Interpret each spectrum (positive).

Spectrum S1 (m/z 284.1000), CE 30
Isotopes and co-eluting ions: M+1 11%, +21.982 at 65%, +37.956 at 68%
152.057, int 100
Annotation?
The ion is C10H14N5O5+. This scan alone may not settle the call. Retention time: 440 s.
Annotated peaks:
  152.057: C5H6N5O+
Candidates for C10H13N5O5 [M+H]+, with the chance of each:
  Guanosine, Nc1nc2c(ncn2C2OC(CO)C(O)C2O)c(=O)[nH]1, p=28%
  Crotonoside, Nc1nc(O)nc2c1ncn2C1OC(CO)C(O)C1O, p=5%
  not listed, p=67%

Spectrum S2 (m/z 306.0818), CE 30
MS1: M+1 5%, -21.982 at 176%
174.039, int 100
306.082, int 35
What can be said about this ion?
Ion formula probably C10H13N5NaO5+. Retention time: 441 s.
Annotated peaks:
  174.039: C5H5N5NaO+
  306.082: precursor
Candidates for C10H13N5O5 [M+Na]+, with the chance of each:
  Guanosine, Nc1nc2c(ncn2C2OC(CO)C(O)C2O)c(=O)[nH]1, p=47%
  not listed, p=53%

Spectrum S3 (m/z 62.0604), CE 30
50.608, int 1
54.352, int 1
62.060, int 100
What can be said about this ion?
Ion formula probably C2H8NO+. May be an in-source fragment. Retention time: 442 s.

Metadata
MS platform: Thermo Q Exactive Plus Orbitrap
Study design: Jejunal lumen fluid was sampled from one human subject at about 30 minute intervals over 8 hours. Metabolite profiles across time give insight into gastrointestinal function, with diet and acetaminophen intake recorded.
Run type: pooled QC
Method: HILIC, positive mode
Sample: material: Jejunum
Study: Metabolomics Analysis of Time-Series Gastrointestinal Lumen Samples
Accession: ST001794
